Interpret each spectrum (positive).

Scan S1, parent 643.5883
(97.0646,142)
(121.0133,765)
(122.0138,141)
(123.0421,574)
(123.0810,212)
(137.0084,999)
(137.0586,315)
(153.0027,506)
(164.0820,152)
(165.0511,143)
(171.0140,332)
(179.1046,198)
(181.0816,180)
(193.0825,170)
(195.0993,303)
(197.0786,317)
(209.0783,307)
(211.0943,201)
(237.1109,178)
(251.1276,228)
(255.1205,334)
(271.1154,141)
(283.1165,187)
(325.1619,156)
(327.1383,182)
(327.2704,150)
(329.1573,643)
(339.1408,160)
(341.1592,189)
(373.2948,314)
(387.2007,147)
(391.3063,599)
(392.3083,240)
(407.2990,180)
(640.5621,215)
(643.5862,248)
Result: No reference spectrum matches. No confident formula. Retention 7.8 min.

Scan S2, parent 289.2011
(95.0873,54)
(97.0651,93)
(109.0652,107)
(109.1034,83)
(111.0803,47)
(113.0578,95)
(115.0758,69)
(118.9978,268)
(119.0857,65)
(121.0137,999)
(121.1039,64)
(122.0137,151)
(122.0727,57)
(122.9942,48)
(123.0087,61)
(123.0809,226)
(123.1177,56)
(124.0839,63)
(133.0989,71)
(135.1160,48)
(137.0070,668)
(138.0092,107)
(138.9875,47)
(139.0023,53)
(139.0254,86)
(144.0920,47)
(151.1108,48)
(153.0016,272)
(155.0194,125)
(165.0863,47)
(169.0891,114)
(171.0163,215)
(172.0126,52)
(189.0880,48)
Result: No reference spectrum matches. No confident formula. Low-mass fragments fit 123.1177 C9H15+, 115.0758 C6H11O2+. Retention 8.0 min.

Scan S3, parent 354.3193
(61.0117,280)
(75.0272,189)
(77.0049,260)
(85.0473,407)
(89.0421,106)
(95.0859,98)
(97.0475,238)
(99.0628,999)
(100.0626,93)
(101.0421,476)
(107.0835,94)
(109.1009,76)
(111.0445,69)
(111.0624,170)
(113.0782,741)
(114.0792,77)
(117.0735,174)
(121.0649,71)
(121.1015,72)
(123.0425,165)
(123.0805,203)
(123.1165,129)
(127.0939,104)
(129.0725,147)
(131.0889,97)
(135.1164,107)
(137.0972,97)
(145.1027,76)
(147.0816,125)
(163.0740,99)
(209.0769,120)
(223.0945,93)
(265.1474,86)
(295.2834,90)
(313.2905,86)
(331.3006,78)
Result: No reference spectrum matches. No confident formula. Low-mass fragments fit 135.1164 C10H15+, 123.1165 C9H15+, 111.0445 C6H7O2+, 109.1009 C8H13+, 95.0859 C7H11+. Retention 8.1 min.

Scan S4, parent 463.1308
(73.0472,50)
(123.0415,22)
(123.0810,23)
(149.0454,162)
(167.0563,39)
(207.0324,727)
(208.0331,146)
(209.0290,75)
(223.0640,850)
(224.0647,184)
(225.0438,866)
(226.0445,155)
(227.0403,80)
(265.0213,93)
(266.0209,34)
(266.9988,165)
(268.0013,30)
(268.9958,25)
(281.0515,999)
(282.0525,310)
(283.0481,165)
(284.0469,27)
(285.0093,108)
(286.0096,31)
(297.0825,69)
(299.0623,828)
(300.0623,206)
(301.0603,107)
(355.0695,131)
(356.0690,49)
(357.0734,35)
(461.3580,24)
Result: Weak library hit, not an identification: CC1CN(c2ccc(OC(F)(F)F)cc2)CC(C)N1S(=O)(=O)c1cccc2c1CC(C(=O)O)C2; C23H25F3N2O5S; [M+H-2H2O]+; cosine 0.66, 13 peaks. No confident formula. Retention 8.2 min.

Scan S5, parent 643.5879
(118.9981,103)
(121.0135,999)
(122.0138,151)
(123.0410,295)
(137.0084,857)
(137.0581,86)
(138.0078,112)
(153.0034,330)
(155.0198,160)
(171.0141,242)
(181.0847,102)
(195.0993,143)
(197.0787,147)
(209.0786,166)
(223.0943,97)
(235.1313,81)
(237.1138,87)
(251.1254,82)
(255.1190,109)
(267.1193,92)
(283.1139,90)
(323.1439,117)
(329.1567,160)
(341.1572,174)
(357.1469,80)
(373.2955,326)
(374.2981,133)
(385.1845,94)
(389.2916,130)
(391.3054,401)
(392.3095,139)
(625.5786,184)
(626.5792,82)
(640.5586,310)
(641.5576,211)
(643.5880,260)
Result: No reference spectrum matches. No confident formula. Losses from the precursor: H2O to 625.5786. Retention 8.3 min.

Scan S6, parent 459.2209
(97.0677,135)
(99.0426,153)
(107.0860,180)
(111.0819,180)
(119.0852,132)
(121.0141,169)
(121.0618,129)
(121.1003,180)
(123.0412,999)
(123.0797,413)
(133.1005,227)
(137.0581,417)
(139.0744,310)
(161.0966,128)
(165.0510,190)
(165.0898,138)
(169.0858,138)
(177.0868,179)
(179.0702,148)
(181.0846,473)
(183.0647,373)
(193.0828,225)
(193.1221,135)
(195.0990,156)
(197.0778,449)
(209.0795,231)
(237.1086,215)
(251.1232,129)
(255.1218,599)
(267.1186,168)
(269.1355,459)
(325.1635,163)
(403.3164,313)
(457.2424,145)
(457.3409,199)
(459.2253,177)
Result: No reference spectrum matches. No confident formula. Low-mass fragments fit 133.1005 C10H13+, 119.0852 C9H11+, 107.0860 C8H11+. Retention 8.5 min.

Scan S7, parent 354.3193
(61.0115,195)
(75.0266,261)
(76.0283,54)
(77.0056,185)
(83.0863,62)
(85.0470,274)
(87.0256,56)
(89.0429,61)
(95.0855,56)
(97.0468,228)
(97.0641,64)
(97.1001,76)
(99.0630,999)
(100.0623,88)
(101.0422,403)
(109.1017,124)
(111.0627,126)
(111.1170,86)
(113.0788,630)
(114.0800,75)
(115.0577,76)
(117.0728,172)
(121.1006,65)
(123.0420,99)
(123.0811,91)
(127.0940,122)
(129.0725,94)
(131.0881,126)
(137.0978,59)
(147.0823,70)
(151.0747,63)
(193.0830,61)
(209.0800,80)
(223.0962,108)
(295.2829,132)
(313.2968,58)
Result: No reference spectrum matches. No confident formula. Low-mass fragments fit 111.1170 C8H15+, 109.1017 C8H13+, 97.1001 C7H13+, 95.0855 C7H11+, 83.0863 C6H11+. Retention 8.6 min.

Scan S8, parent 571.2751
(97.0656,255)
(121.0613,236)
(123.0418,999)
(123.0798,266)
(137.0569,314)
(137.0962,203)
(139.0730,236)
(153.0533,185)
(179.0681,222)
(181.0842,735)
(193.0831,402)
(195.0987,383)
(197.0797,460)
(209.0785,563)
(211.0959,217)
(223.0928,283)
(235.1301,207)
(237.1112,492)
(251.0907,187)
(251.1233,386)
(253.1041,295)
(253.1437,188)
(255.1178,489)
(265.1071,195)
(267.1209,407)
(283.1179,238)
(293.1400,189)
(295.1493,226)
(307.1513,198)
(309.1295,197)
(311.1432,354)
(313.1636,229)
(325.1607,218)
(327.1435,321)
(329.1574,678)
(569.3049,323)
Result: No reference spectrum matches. No confident formula. Low-mass fragments fit 97.0656 C6H9O+. Retention 8.7 min.

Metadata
Instrument: maXis
Method: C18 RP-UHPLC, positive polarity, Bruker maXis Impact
Run type: blank
Title: CIAO C18-LC-MS/MS Positive Polarity
Keywords: fecal, plasma, food
Accession: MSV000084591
